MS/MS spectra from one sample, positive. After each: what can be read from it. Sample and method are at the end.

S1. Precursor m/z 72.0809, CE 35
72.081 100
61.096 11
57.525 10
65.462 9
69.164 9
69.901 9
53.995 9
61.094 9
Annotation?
Ion formula probably C4H10N+. It comes off at 11.4 min.

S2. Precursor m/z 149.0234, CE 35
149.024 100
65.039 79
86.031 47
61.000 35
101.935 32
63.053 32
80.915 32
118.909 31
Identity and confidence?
Ion formula C8H5O3+; adduct and structure open. May be an in-source fragment. Some main peaks are unassigned, so the spectrum may be mixed. It comes off at 11.4 min.

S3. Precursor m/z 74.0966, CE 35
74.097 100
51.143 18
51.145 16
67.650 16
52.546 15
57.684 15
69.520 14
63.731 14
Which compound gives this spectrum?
Ion formula probably C4H12N+. A better scan would help confirm this. It comes off at 11.4 min.

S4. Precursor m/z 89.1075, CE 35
72.081 100 C4H10N+ (loss of NH3)
80.643 3
66.389 3
78.056 3
79.660 3
60.209 2
53.805 2
What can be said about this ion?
C4H13N2+; most likely C4H12N2 as [M+H]+. No structure assigned. Likely class: Organonitrogen compounds. It comes off at 11.4 min.
Chance of each structure for C4H12N2 [M+H]+: Putrescine, NCCCCN: 8%; 1,1-Dimethylethylenediamine, CN(C)CCN: 6%; N'-methylpropane-1,3-diamine, CNCCCN: 4%; N-Ethylethylenediamine, CCNCCN: 4%; none of these: 78%

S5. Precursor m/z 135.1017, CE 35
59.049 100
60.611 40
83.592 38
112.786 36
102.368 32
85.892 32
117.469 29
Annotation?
Ion formula C6H15O3+; adduct and structure open. A better scan would help confirm this. Some main peaks are unassigned, so the spectrum may be mixed. It comes off at 11.3 min.

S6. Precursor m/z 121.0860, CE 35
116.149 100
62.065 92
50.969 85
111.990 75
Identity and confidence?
C5H13O3+; most likely C5H12O3 as [M+H]+. No structure assigned. Some main peaks are unassigned, so the spectrum may be mixed. It comes off at 11.3 min.

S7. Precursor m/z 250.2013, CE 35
57.034 100 C3H5O+ (loss of C9H23NO3)
59.050 42 C3H7O+ (loss of C9H21NO3)
176.876 23
94.930 11
99.081 11 C6H11O+ (loss of C6H17NO3)
115.076 7 C6H11O2+ (loss of C6H17NO2)
233.176 7 C12H25O4+ (loss of NH3)
81.070 7 C6H9+ (loss of C6H19NO4)
63.022 7 C5H3+ (loss of C7H25NO4)
79.055 6 C6H7+ (loss of C6H21NO4)
170.851 6
66.023 5
78.956 5
What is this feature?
Ion formula probably C12H28NO4+. It comes off at 11.3 min.
Chance of each structure for C12H24O4 [M+NH4]+: C=CCOCC(C)OCC(C)OCC(C)O: 31%; 2-[2-(2-prop-2-enoxypropoxy)propoxy]propan-1-ol, C=CCOC(C)COC(C)COC(C)CO: 5%; none of these: 64%

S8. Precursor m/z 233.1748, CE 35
57.034 100 C3H5O+ (loss of C9H20O3)
59.049 31 C3H7O+ (loss of C9H18O3)
181.136 7
90.115 7
194.972 6
149.898 6
61.888 6
Identity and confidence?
Ion formula probably C12H25O4+. It comes off at 11.4 min.
Chance of each structure: CC=COC(C)COCC(C)OCC(C)O as [M+H]+ (in silico): 5%; Tetrapropylene glycol, CC(O)COC(C)COC(C)COC(C)CO as [M+H-H2O]+: 5%; none of these: 90%

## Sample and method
Organism or sample type: Vibrio cholerae
MS platform: Thermo Fusion Orbitrap
Study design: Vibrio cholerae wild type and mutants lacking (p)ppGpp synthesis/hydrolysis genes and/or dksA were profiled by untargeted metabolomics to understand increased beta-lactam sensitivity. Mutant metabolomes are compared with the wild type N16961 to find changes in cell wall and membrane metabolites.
Method: hilic pos
Material: bacterial cells
Strain: N16961 background
Sample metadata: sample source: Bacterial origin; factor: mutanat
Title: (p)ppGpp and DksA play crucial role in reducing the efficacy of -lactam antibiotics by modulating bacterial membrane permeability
